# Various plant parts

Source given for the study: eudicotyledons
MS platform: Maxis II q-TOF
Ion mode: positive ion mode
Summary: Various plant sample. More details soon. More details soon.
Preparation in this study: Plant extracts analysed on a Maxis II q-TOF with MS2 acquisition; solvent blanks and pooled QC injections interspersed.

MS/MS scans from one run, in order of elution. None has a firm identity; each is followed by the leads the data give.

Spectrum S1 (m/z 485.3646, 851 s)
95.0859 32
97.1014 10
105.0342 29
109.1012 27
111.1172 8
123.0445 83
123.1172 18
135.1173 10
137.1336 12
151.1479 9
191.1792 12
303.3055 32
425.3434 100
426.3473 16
Best ion formula, uncertain: C31H49O4+. (p = 0.81).
Fragment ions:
- 95.0859 C7H11+
- 97.1014 C7H13+
- 105.0342 C7H5O+
- 109.1012 C8H13+
- 111.1172 C8H15+
- 123.0445 C7H7O2+
- 137.1336 C10H17+
- 151.1479 C11H19+
- 191.1792 C14H23+
- 303.3055 C22H39+
- 425.3434 C29H45O2+ loss of C2H4O2

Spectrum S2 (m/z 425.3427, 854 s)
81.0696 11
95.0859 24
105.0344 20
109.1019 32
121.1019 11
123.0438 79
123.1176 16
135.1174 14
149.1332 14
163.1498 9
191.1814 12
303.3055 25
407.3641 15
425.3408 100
Ion C29H45O2+, likely [M+H]+ of C29H44O2; structure open. (p = 0.84).
Fragment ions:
- 81.0696 C6H9+
- 95.0859 C7H11+
- 105.0344 C7H5O+
- 109.1019 C8H13+
- 123.0438 C7H7O2+
- 191.1814 C14H23+
- 303.3055 C22H39+
- 425.3408 C29H45O2+ precursor

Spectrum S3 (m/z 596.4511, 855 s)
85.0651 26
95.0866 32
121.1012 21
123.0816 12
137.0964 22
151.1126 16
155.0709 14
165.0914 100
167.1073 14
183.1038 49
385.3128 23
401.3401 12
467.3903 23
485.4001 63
By mass alone: 123.0816 C8H11O+, 95.0866 C7H11+. Tentative formulas, best first: C32H63NNaO7+ (score 0.16, explains 91%).
